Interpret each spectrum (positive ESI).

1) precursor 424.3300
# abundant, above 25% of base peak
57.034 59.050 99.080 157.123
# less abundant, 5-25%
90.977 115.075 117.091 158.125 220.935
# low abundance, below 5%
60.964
Small ions: 117.091 C6H13O2+, 115.075 C6H11O2+, 99.080 C6H11O+, 59.050 C3H7O+, 57.034 C3H5O+. Observed at 4.5 min.

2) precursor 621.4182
# abundant, above 25% of base peak
621.420 [C30H62NaO11+ precursor]
# less abundant, 5-25%
73.029 [C3H5O2+] 89.060 [C4H9O2+] 133.086 [C6H13O3+]
# low abundance, below 5%
63.915 87.044 [C4H7O2+] 89.032 193.884 235.033 356.681 388.792 574.473
[M+Na]+ of C30H62O11; best candidate, uncertain: PPG (10), CC(O)COC(C)COC(C)COC(C)COC(C)COC(C)COC(C)COC(C)COC(C)COC(C)CO. Class: Organooxygen compounds. This ion alone may not settle the call. Observed at 4.5 min.

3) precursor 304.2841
# abundant, above 25% of base peak
74.060 [C3H8NO+] 122.081 [C4H12NO3+] 304.284 [C17H38NO3+ precursor]
# less abundant, 5-25%
56.050 [C3H6N+] 57.070 [C4H9+] 58.066 [C3H8N+] 71.086 [C5H11+] 85.101 [C6H13+] 86.060 [C4H8NO+] 118.086 [C5H12NO2+]
# low abundance, below 5%
60.045 [C2H6NO+] 256.264 [C16H34NO+]
Tentatively N,N-bis(2-hydroxyethyl)tridecan-1-amine oxide, CCCCCCCCCCCCC[N+]([O-])(CCO)CCO or a related isomer (C17H37NO3, [M+H]+). Observed at 4.5 min.
Chance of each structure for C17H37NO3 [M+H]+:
  N,N-bis(2-hydroxyethyl)tridecan-1-amine oxide, CCCCCCCCCCCCC[N+]([O-])(CCO)CCO 0.52
  CCCCCCCCCCCC(C)[N+]([O-])(CCO)CCO (in silico) 0.03
  not listed 0.45

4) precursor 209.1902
# abundant, above 25% of base peak
84.960 95.086 [C7H11+] 107.086 [C8H11+] 125.096 [C8H13O+] 135.117 [C10H15+] 150.066 153.128 [C10H17O+] 209.190 [C14H25O+ precursor]
# less abundant, 5-25%
57.070 [C4H9+] 83.086 [C6H11+] 85.101 [C6H13+] 109.101 [C8H13+] 111.080 [C7H11O+] 121.102 [C9H13+] 143.997 167.143 [C11H19O+] 168.077 191.179 [C14H23+]
The ion is C14H25O+. Observed at 4.6 min.
Chance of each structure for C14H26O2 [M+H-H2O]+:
  2,4,7,9-Tetramethyl-5-decyne-4,7-diol, CC(C)CC(C)(O)C#CC(C)(O)CC(C)C 0.30
  not listed 0.70

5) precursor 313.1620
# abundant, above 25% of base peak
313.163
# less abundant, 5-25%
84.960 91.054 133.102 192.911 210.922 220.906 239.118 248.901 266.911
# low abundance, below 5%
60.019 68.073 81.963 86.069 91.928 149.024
Small ions: 133.102 C10H13+, 91.054 C7H7+. Often a marker: 91.054 (benzyl or tropylium); isomers are possible. Observed at 4.6 min.

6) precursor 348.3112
# abundant, above 25% of base peak
256.264 [C16H34NO+] 348.311 [C19H42NO4+ precursor]
# less abundant, 5-25%
88.076 [C4H10NO+] 300.289 [C18H38NO2+]
# low abundance, below 5%
86.060 [C4H8NO+] 93.989 126.946 132.102 [C6H14NO2+] 248.962
Ion formula probably C19H42NO4+. Observed at 4.6 min.

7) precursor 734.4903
# abundant, above 25% of base peak
171.138 [C10H19O2+ from *CCOC(=O)CCCCCCC]
# less abundant, 5-25%
89.060 [C4H9O2+ from *CCOCCO] 133.086 [C6H13O3+ from *CCOCCOCCO]
# low abundance, below 5%
172.142
[M+NH4]+ of C34H68O15, probably CCCCCCCC(=O)OCCOCCOCCOCCOCCOCCOCCOCCOCCOCCOCCOCCOCCO. Class: Fatty Acyls. Observed at 4.8 min.
Chance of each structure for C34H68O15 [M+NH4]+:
  CCCCCCCC(=O)OCCOCCOCCOCCOCCOCCOCCOCCOCCOCCOCCOCCOCCO 0.73
  CCCCC(CC)C(=O)OCCOCCOCCOCCOCCOCCOCCOCCOCCOCCOCCOCCOCCO 0.04
  not listed 0.23

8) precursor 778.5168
# abundant, above 25% of base peak
171.138 [C10H19O2+ from *CCOC(=O)CCCCCCC]
# less abundant, 5-25%
89.060 [C4H9O2+ from *CCOCCO] 133.086 [C6H13O3+ from *CCOCCOCCO]
# low abundance, below 5%
172.142
[M+NH4]+ of C36H72O16, probably CCCCCCCC(=O)OCCOCCOCCOCCOCCOCCOCCOCCOCCOCCOCCOCCOCCOCCO. Class: Fatty Acyls. Observed at 4.8 min.
Chance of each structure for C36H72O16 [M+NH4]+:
  CCCCCCCC(=O)OCCOCCOCCOCCOCCOCCOCCOCCOCCOCCOCCOCCOCCOCCO 0.72
  CCCCC(CC)C(=O)OCCOCCOCCOCCOCCOCCOCCOCCOCCOCCOCCOCCOCCOCCO 0.04
  not listed 0.24

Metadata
Species named by the depositors: Homo sapiens
Instrument: Q Exactive
Preparation in this study: DDA LC-MS/MS on Q Exactive; plasma (NIST SRM 1950) alone or spiked with PEG or swab extract.
Study design: Evaluation dataset for a computational Kendrick mass filter that removes oligomer (polymer) ions from mass spectra. Runs include plasma reference material, plasma spiked with polyethylene glycol or swab extract, and the polymer and swab extract alone.
Method: DDA, Q Exactive
Data set: KendrickMassFilter EvaluationDataset PUBLIC
